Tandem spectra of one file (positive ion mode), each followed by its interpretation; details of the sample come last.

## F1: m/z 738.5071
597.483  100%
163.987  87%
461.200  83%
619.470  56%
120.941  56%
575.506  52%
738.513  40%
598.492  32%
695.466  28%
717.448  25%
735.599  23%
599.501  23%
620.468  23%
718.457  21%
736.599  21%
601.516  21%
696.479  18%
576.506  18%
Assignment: Likely the lipid PE 34:2 (C39H74NO8P, [M+Na]+). Another ion of the same compound would help confirm this. Retention time: 7.1 min.
Annotated peaks: 575.506 C37H67O4+ (C2H7NNaO4P lost) | 597.483 C37H66NaO4+ (C2H8NO4P lost) | 598.492 C33H70NNaO4P+ (C6H4O4 lost) | 599.501 C37H68NaO4+ (C2H6NO4P lost) | 601.516 C37H70NaO4+ (C2H4NO4P lost) | 695.466 C37H69NaO8P+ (C2H5N lost) | 738.513 precursor

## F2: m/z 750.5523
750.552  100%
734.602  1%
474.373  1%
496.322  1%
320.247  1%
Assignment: Best ion formula, uncertain: C41H77NNaO9+. This scan alone may not settle the call. Retention time: 7.1 min.

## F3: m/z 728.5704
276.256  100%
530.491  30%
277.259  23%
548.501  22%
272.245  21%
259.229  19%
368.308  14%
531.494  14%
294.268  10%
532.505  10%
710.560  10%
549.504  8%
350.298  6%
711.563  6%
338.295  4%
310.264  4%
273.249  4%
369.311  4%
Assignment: Best ion formula, uncertain: C41H78NO9+. This scan alone may not settle the call. Some main peaks are unassigned, so the spectrum may be mixed. Retention time: 7.1 min.

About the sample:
Source: Macrotyphula juncae
Mass spectrometer: impact HD
Setting: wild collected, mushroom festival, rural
Extract: methanol
Material: mushroom fruiting body tissue
Title: Mount Pisgah Mushrooms 2019 Samples
